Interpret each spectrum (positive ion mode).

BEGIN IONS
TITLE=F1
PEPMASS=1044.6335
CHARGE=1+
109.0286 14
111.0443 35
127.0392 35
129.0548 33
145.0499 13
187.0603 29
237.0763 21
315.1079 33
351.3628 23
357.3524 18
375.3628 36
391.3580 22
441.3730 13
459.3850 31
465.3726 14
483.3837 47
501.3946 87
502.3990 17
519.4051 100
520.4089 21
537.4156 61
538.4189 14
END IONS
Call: Low-mass fragments fit 145.0499 C6H9O4+, 129.0548 C6H9O3+, 127.0392 C6H7O3+, 111.0443 C6H7O2+, 109.0286 C6H5O2+. No confident formula. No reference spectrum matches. Eluted at 7.3 min.

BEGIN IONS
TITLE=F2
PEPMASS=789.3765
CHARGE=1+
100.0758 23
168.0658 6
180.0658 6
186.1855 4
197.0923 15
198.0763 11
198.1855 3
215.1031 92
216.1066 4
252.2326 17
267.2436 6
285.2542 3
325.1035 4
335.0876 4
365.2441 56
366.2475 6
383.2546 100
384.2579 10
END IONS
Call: Low-mass fragments fit 168.0658 C8H10NO3+, 100.0758 C5H10NO+. No confident formula. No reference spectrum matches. Eluted at 5.5 min.

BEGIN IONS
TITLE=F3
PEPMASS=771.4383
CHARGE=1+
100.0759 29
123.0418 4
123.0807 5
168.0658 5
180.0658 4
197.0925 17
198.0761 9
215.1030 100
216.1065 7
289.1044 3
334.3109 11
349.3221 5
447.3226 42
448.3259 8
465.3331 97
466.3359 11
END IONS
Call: Low-mass fragments fit 168.0658 C8H10NO3+, 100.0759 C5H10NO+. No confident formula. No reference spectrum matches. Eluted at 7.2 min.

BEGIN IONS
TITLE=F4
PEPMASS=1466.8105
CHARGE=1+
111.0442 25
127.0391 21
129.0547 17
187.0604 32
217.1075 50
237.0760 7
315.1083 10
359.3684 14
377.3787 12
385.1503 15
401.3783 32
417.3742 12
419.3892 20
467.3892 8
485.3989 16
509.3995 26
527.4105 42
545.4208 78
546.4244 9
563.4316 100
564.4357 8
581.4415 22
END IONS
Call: Low-mass fragments fit 129.0547 C6H9O3+, 127.0391 C6H7O3+, 111.0442 C6H7O2+. No confident formula. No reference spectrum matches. Eluted at 6.8 min.

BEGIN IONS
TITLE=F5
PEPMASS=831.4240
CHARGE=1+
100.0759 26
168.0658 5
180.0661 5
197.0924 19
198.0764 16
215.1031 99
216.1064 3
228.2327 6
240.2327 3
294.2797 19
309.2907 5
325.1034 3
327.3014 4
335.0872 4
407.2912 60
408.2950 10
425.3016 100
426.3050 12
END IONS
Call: Low-mass fragments fit 168.0658 C8H10NO3+, 100.0759 C5H10NO+. No confident formula. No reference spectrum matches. Eluted at 6.7 min.

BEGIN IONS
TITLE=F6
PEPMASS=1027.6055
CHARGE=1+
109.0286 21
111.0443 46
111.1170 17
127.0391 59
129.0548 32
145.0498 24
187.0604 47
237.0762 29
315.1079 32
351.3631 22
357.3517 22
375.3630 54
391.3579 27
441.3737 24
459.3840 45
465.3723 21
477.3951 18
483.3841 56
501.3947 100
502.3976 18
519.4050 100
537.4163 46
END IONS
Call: Low-mass fragments fit 145.0498 C6H9O4+, 129.0548 C6H9O3+, 127.0391 C6H7O3+, 111.1170 C8H15+, 111.0443 C6H7O2+, 109.0286 C6H5O2+. No confident formula. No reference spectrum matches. Eluted at 7.3 min.

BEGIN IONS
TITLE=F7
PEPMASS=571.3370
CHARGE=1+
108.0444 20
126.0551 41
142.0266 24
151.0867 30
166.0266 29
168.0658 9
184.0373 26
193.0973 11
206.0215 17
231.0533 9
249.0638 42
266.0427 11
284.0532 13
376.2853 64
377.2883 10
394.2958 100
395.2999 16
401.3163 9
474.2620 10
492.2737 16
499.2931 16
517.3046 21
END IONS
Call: Losses from the precursor: 3 H2O to 517.3046. Low-mass fragments fit 168.0658 C8H10NO3+, 151.0867 C8H11N2O+, 126.0551 C6H8NO2+, 108.0444 C6H6NO+. Ranked ion formulas (unconfirmed): C32H47N2O7+, score 0.15. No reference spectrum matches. Eluted at 6.6 min.

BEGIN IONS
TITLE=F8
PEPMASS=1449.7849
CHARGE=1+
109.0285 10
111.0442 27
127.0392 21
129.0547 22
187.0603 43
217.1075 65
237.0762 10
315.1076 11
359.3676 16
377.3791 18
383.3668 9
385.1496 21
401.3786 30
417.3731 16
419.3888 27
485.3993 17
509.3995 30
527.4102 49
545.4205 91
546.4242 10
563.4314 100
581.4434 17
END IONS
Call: Low-mass fragments fit 129.0547 C6H9O3+, 127.0392 C6H7O3+, 111.0442 C6H7O2+, 109.0285 C6H5O2+. No confident formula. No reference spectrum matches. Eluted at 6.8 min.

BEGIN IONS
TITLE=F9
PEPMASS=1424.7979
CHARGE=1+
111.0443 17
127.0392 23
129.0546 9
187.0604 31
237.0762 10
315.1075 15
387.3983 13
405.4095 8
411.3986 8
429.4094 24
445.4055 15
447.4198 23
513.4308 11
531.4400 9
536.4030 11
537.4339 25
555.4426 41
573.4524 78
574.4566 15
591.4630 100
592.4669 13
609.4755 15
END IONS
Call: Low-mass fragments fit 129.0546 C6H9O3+, 127.0392 C6H7O3+, 111.0443 C6H7O2+. No confident formula. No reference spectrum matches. Eluted at 6.4 min.

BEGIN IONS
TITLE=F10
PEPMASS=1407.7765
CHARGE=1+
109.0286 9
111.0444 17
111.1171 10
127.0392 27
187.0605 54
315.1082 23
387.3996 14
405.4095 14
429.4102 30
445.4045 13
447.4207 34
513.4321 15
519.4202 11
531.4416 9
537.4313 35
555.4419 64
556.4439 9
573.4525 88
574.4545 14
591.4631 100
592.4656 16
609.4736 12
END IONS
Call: Low-mass fragments fit 127.0392 C6H7O3+, 111.1171 C8H15+, 111.0444 C6H7O2+, 109.0286 C6H5O2+. No confident formula. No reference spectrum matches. Eluted at 6.3 min.

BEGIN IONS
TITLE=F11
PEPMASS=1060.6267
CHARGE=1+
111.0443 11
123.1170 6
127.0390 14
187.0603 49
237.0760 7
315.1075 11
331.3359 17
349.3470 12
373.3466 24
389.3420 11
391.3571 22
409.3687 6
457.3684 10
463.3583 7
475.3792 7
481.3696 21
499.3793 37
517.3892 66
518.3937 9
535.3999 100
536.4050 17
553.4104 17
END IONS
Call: Low-mass fragments fit 127.0390 C6H7O3+, 123.1170 C9H15+, 111.0443 C6H7O2+. No confident formula. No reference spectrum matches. Eluted at 6.1 min.

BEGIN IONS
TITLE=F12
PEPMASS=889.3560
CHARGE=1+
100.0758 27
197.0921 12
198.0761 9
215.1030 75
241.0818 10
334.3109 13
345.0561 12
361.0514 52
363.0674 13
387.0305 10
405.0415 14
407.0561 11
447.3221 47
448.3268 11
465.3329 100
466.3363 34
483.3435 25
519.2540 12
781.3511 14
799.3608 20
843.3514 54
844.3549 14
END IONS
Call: Losses from the precursor: CH2O2 to 843.3514. Low-mass fragments fit 100.0758 C5H10NO+. No confident formula. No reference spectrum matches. Eluted at 7.2 min.

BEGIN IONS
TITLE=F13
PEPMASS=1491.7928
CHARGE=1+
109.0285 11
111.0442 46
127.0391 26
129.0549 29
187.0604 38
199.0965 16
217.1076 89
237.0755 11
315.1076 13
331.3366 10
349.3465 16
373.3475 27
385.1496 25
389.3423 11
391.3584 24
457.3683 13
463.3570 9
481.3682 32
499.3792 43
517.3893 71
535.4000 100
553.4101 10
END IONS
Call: Low-mass fragments fit 129.0549 C6H9O3+, 127.0391 C6H7O3+, 111.0442 C6H7O2+, 109.0285 C6H5O2+. No confident formula. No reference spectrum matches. Eluted at 7.0 min.

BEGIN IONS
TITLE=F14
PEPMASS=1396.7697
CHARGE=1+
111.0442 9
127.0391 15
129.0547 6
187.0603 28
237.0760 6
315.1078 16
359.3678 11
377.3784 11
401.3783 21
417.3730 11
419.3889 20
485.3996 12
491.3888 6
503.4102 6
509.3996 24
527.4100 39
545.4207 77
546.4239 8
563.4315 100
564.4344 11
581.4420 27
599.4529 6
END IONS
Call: Low-mass fragments fit 129.0547 C6H9O3+, 127.0391 C6H7O3+, 111.0442 C6H7O2+. No confident formula. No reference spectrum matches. Eluted at 5.9 min.

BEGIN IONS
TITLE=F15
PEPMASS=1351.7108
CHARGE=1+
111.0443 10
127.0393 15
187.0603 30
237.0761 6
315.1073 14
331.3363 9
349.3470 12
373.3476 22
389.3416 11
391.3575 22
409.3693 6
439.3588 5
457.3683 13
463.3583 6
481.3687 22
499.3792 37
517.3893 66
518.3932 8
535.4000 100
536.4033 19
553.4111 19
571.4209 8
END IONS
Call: Low-mass fragments fit 127.0393 C6H7O3+, 111.0443 C6H7O2+. No confident formula. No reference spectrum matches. Eluted at 5.5 min.

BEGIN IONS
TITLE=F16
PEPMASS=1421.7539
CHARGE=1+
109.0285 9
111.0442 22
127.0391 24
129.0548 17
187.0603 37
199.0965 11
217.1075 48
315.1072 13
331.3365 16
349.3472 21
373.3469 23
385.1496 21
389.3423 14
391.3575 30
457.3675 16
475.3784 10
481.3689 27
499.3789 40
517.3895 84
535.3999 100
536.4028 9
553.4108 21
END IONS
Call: Low-mass fragments fit 129.0548 C6H9O3+, 127.0391 C6H7O3+, 111.0442 C6H7O2+, 109.0285 C6H5O2+. No confident formula. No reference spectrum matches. Eluted at 6.1 min.

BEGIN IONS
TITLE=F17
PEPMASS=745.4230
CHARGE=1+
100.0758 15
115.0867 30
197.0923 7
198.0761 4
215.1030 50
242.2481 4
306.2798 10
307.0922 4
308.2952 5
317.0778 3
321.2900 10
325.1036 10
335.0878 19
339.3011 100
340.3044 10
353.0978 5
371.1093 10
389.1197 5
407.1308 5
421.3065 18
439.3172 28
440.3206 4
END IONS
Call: Low-mass fragments fit 115.0867 C5H11N2O+, 100.0758 C5H10NO+. Ranked ion formulas (unconfirmed): C35H61N4O13+, score 0.11. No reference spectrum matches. Eluted at 7.1 min.

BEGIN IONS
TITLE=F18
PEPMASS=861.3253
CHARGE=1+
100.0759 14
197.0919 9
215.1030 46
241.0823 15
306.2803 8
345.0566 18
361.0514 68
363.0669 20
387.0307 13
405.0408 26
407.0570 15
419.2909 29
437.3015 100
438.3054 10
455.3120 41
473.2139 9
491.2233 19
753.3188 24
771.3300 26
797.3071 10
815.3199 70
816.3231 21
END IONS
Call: Losses from the precursor: CH2O2 to 815.3199. Low-mass fragments fit 100.0759 C5H10NO+. No confident formula. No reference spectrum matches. Eluted at 6.4 min.

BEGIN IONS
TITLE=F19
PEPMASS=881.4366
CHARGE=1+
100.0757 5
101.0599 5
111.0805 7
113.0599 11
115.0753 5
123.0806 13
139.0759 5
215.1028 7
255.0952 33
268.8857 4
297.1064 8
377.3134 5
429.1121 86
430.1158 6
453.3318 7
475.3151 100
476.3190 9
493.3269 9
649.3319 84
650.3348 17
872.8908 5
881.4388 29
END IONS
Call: Low-mass fragments fit 123.0806 C8H11O+, 113.0599 C6H9O2+, 111.0805 C7H11O+, 101.0599 C5H9O2+. No confident formula. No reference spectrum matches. Eluted at 7.2 min.

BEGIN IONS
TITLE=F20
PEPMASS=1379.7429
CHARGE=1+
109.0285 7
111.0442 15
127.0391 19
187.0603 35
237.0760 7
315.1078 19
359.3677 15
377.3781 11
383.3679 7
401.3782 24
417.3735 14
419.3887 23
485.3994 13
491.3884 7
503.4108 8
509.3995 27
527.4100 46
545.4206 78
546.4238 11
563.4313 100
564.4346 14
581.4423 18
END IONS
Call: Low-mass fragments fit 127.0391 C6H7O3+, 111.0442 C6H7O2+, 109.0285 C6H5O2+. No confident formula. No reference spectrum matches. Eluted at 5.9 min.

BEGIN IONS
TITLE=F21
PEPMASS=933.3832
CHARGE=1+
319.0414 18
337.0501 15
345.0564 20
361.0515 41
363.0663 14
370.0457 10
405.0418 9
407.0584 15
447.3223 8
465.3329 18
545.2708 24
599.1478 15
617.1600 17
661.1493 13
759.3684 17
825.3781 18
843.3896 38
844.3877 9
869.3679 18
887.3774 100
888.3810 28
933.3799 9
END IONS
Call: Losses from the precursor: CH2O2 to 887.3774, CH2O2 + H2O to 869.3679. No confident formula. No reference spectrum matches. Eluted at 7.2 min.

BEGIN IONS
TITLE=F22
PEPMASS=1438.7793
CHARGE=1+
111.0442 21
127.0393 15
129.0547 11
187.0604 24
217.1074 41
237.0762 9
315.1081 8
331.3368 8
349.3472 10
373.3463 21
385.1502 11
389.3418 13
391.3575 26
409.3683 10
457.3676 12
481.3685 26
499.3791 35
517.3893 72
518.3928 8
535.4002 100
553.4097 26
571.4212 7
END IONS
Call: Low-mass fragments fit 129.0547 C6H9O3+, 127.0393 C6H7O3+, 111.0442 C6H7O2+. No confident formula. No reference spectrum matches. Eluted at 6.2 min.

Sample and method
Source: Chryseobacterium sp. YR221
Mass spectrometer: Q Exactive
Preparation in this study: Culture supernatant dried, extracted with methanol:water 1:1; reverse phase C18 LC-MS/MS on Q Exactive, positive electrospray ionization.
Extract: methanol-water (1:1)
Method: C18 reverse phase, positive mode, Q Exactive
Strain: Chryseobacterium sp. YR221
Medium: R2A
Material: culture supernatant
Study: Populus trees 153 microbial isolates
Tags: Populus tree, Plant-microbiome
Accession: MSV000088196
